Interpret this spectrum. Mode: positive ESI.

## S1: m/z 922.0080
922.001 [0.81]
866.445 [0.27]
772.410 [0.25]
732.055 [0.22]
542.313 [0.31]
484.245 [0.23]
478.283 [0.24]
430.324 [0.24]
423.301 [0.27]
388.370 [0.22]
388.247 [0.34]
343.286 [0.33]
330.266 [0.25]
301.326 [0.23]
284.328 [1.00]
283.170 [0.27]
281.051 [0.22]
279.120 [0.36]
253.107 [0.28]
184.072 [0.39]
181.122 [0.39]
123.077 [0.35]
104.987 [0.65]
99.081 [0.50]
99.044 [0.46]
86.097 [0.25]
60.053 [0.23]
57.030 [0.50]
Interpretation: By mass alone: 99.081 C6H11O+, 86.097 C5H12N+. tR 17.2 min.

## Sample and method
Source given for the study: Homo sapiens
MS platform: 6545 Q-TOF LC/MS
Preparation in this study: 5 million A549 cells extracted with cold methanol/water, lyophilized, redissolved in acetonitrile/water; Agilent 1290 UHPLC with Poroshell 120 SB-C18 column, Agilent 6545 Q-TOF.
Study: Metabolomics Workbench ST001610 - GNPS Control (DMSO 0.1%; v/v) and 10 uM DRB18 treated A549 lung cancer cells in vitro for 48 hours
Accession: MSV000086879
